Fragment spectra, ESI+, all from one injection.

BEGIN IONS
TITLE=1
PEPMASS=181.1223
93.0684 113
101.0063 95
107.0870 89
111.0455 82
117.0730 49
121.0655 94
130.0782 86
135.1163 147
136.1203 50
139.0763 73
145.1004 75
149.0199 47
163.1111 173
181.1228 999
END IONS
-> Tentatively Dihydroactinidiolide, CC1(C)CCCC2(C)OC(=O)C=C12 (C11H16O2, [M+H]+). This scan alone may not settle the call. RT 3.2 min.
Peaks: 121.0655 C8H9O+ (C3H8O lost); 130.0782 C10H10+•; 135.1163 C10H15+ (CH2O2 lost); 139.0763 C8H11O2+ (C3H6 lost); 145.1004 C11H13+ (2 H2O lost); 163.1111 C11H15O+ (H2O lost); 181.1228 precursor
Chance of each structure for C11H16O2 [M+H]+: Dihydroactinidiolide, CC1(C)CCCC2(C)OC(=O)C=C12, p=0.69; 3,6,6-trimethyl-4,5,7,7a-tetrahydro-1-benzofuran-2-one, CC1=C2CCC(C)(C)CC2OC1=O, p=0.06; 3,4-dimethyl-1-oxaspiro[4.5]dec-3-en-2-one, CC1=C(C)C2(CCCCC2)OC1=O, p=0.04; none of these, p=0.21

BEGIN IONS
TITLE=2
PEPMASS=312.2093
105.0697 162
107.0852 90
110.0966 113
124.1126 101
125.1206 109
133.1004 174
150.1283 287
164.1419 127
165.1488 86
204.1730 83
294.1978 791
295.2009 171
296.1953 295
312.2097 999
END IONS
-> Ion formula probably C18H31ClNO+. RT 3.3 min.
Peaks: 105.0697 C8H9+; 107.0852 C8H11+; 110.0966 C7H12N+; 124.1126 C8H14N+; 133.1004 C10H13+; 150.1283 C10H16N+; 294.1978 C18H29ClN+ (H2O lost); 312.2097 precursor

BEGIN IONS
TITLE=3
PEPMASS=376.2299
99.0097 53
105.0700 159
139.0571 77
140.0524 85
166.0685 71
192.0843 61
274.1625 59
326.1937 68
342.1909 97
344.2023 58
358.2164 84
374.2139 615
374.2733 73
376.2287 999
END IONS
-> Ion formula probably C22H34NO2S+. This scan alone may not settle the call. RT 3.3 min.

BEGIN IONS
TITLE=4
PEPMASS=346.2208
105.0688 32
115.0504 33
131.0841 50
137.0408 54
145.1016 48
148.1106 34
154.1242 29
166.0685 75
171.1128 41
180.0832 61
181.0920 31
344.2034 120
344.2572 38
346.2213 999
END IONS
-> Small ions: 145.1016 C11H13+. Candidate ion formulas, none certain: C21H32NOS+ (score 0.22, explains 59%). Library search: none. RT 3.6 min.

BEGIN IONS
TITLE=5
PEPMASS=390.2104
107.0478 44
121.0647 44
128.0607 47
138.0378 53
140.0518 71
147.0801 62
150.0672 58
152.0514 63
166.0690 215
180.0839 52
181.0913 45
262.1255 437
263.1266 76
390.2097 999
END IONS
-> Ion formula probably C22H32NO3S+. This scan alone may not settle the call. RT 3.6 min.
Peaks: 121.0647 C8H9O+; 138.0378 C7H8NS+; 140.0518 C7H10NS+; 147.0801 C10H11O+; 150.0672 C9H10O2+•; 166.0690 C9H12NS+; 180.0839 C10H14NS+; 181.0913 C10H15NS+•; 262.1255 C15H20NOS+; 390.2097 precursor

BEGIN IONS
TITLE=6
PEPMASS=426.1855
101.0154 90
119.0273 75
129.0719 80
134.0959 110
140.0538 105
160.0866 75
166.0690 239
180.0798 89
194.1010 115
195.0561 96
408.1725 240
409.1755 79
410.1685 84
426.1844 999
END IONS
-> Neutral losses: H2O to 408.1725. Candidate ion formulas, none certain: C23H28N3O3S+ (score 0.59, explains 78%). If right, neutral C23H27N3O3S, [M+H]+. Assuming C23H28N3O3S+: fragments: 408.1725 C23H26N3O2S+, 195.0561 C12H7N2O+, 194.1010 C11H16NS+, 166.0690 C9H12NS+, 160.0866 C9H10N3+, 140.0538 C7H10NS+, 134.0959 C9H12N+, 119.0273 C3H7N2OS+. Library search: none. RT 4.0 min.

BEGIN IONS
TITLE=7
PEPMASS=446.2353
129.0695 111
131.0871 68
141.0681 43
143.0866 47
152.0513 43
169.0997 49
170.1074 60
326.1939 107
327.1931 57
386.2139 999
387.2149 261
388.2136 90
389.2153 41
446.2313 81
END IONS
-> Neutral losses: C2H4O2 to 386.2139. Small ions: 129.0695 C10H9+. Formula: undetermined. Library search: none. RT 4.0 min.

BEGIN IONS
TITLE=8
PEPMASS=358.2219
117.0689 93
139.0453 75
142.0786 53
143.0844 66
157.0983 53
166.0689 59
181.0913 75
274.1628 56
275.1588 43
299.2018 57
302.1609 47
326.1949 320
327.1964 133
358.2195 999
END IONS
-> Neutral losses: CH4O to 326.1949. Formula: undetermined. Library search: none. RT 4.1 min.

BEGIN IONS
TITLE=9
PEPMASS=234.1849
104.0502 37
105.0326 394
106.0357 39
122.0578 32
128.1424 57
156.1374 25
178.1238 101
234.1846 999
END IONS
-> Tentatively N,N-dibutylbenzamide, CCCCN(CCCC)C(=O)c1ccccc1 (C15H23NO, [M+H]+). Class: Benzene and substituted derivatives. RT 4.5 min.
Peaks: 104.0502 C7H6N+; 105.0326 C7H5O+; 128.1424 C8H18N+; 156.1374 C9H18NO+ (C6H6 lost); 178.1238 C11H16NO+ (C4H8 lost); 234.1846 precursor
Chance of each structure for C15H23NO [M+H]+: N,N-dibutylbenzamide, CCCCN(CCCC)C(=O)c1ccccc1, p=0.51; none of these, p=0.49

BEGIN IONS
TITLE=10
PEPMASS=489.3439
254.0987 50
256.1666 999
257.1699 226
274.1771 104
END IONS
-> C30H46N2NaO2+; most likely C15H23NO as [2M+Na]+. No structure assigned. Class: Benzene and substituted derivatives. This ion alone may not settle the call. RT 4.5 min.
Peaks: 256.1666 C15H23NNaO+; 274.1771 C15H25NNaO2+

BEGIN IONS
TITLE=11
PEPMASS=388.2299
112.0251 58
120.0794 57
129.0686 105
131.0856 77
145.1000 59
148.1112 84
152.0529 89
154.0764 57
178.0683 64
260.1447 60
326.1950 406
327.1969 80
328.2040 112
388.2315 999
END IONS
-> Small ions: 131.0856 C10H11+. Formula: undetermined. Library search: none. RT 4.7 min.

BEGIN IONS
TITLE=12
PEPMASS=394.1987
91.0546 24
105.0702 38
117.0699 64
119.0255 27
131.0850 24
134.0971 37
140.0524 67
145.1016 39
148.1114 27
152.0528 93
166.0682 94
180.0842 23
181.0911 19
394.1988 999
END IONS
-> Small ions: 148.1114 C10H14N+, 145.1016 C11H13+, 134.0971 C9H12N+, 131.0850 C10H11+, 117.0699 C9H9+, 105.0702 C8H9+, 91.0546 C7H7+. Commonly read as 91.0546 (benzyl or tropylium), though other structures fit. Formula: undetermined. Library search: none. RT 5.4 min.

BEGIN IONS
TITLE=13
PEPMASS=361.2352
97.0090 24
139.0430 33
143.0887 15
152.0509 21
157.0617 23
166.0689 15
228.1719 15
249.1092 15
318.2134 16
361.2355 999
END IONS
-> Ion formula probably C20H34NaO4+. This scan alone may not settle the call. RT 5.5 min.

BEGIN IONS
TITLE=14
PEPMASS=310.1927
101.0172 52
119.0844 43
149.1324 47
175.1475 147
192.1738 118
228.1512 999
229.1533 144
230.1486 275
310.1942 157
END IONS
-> Likely Janthielamide, CC(C)=CC(=O)NCCC(C)C=CCC(C)C=CC=CCl or a close isomer (C18H28ClNO, [M+H]+). Class: Fatty Acyls. RT 6.3 min.
Peaks: 119.0844 C9H11+; 149.1324 C11H17+; 175.1475 C13H19+; 192.1738 C13H22N+; 228.1512 C13H23ClN+ (C5H6O lost); 310.1942 precursor
Chance of each structure for C18H28ClNO [M+H]+: Janthielamide, CC(C)=CC(=O)NCCC(C)C=CCC(C)C=CC=CCl, p=0.79; none of these, p=0.21

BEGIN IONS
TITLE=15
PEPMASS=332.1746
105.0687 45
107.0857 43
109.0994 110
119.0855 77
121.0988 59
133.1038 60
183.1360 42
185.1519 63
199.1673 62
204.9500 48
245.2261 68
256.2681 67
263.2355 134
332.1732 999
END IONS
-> The ion is C18H28ClNNaO+. This ion alone may not settle the call. RT 6.3 min.

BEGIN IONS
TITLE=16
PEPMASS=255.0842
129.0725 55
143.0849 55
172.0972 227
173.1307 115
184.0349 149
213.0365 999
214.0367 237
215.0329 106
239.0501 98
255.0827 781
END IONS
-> Likely 2-Isopropylthioxanthone, CC(C)c1ccc2sc3ccccc3c(=O)c2c1 (C16H14OS, [M+H]+). Class: Benzothiophenes. RT 6.5 min.
Peaks: 143.0849 C11H11+; 184.0349 C12H8S+•; 213.0365 C13H9OS+ (C3H6 lost); 255.0827 precursor
Chance of each structure for C16H14OS [M+H]+: 2-Isopropylthioxanthone, CC(C)c1ccc2sc3ccccc3c(=O)c2c1, p=0.80; none of these, p=0.20

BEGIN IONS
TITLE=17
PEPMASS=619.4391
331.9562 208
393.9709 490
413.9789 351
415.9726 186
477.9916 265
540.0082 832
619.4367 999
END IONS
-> The ion is C31H64NaO10+. This ion alone may not settle the call. Some main peaks are unassigned, so the spectrum may be mixed. RT 7.0 min.

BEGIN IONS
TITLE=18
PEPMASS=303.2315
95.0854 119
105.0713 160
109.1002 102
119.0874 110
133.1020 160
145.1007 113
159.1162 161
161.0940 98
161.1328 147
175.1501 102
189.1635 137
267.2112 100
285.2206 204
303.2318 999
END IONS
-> The ion is C20H31O2+. RT 7.4 min.

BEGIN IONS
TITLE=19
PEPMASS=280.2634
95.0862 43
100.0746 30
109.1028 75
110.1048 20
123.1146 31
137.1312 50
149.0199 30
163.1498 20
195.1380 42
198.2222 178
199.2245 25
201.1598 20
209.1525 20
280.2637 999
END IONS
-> Ion formula probably C18H34NO+. This scan alone may not settle the call. RT 7.5 min.

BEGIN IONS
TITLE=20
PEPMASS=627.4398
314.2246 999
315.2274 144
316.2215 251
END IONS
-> The ion is C40H60NaO4+. This scan alone may not settle the call. RT 7.6 min.
Peaks: 314.2246 C21H30O2+•

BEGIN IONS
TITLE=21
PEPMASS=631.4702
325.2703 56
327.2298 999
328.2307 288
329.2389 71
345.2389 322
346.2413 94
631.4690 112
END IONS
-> Ion formula probably C40H64NaO4+. RT 8.1 min.
Peaks: 325.2703 C18H38NaO3+; 345.2389 C20H34NaO3+; 631.4690 precursor

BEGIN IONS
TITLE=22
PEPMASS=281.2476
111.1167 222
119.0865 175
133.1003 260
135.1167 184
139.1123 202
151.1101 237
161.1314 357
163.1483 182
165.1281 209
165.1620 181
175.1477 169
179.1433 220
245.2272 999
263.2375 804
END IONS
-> C18H33O2+; most likely C18H32O2 as [M+H]+. No structure assigned. RT 8.1 min.
Peaks: 111.1167 C8H15+; 119.0865 C9H11+; 133.1003 C10H13+; 135.1167 C10H15+; 139.1123 C9H15O+; 163.1483 C12H19+; 165.1281 C11H17O+; 179.1433 C12H19O+; 245.2272 C18H29+ (2 H2O lost); 263.2375 C18H31O+ (H2O lost)

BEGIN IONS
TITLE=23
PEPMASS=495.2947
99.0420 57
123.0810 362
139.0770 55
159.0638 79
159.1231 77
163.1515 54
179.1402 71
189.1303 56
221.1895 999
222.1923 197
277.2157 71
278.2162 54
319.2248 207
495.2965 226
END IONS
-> Small ions: 159.1231 C6H15N4O+, 123.0810 C8H11O+. Formula: undetermined. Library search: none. RT 8.2 min.

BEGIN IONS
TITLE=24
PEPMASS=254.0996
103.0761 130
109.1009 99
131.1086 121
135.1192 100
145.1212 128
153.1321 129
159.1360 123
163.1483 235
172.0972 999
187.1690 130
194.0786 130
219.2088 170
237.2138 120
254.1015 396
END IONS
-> C10H17NNaO5+; most likely C10H17NO5 as [M+Na]+. No structure assigned. Class: Carboxylic acids and derivatives. This scan alone may not settle the call. RT 8.7 min.
Peaks: 103.0761 C5H11O2+; 109.1009 C8H13+; 145.1212 C8H17O2+; 172.0972 C8H14NO3+ (C2H3NaO2 lost); 194.0786 C8H13NNaO3+ (C2H4O2 lost); 254.1015 precursor
Chance of each structure for C10H17NO5 [M+Na]+: 2-[acetyl(2-acetyloxyethyl)amino]ethyl acetate, CC(=O)OCCN(CCOC(C)=O)C(C)=O, p=0.34; (2-acetamido-3-acetyloxybutyl) acetate, CC(=O)NC(COC(C)=O)C(C)OC(C)=O, p=0.03; none of these, p=0.63

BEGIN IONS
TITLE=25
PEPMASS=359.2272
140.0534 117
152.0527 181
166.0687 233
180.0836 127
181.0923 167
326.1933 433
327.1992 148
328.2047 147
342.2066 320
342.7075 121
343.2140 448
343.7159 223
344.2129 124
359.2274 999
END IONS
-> Formula: undetermined. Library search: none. RT 8.8 min.

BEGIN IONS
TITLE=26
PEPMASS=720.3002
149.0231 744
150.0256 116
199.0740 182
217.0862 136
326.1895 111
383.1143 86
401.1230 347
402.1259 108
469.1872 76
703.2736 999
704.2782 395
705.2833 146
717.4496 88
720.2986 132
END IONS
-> Ion formula probably C39H46NO12+. RT 8.8 min.
Peaks: 149.0231 C8H5O3+; 199.0740 C13H11O2+; 217.0862 C13H13O3+; 326.1895 C24H24N+; 401.1230 C21H21O8+; 469.1872 C26H29O8+; 703.2736 C39H43O12+ (NH3 lost); 720.2986 precursor

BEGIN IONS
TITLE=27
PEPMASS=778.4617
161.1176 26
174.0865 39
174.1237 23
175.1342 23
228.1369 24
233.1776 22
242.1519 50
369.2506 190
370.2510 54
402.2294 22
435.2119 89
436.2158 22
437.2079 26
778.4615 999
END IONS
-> Small ions: 174.0865 C6H12N3O3+, 161.1176 C8H17O3+. Formula: undetermined. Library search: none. RT 8.9 min.

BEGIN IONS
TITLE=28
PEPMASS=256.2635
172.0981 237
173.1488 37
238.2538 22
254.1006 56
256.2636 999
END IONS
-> Ion formula probably C16H34NO+. RT 9.1 min.

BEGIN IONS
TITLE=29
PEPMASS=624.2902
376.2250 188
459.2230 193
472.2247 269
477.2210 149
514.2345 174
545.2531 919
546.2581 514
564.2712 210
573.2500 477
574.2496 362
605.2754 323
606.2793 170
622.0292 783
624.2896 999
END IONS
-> Neutral losses: H2O to 606.2793, C2H4O2 to 564.2712. Formula: undetermined. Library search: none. RT 9.2 min.

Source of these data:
Organism or sample type: Cyanobacteria
Mass spectrometer: maXis
Study design: A library of fractions from cyanobacterial collections was profiled by LC-MS/MS for natural product discovery on plates 32, 33 and 34. Runs are fractions of different collections plus solvent blanks; no experimental groups are compared.
Study: Cyanobacteria Plate 32 33 34
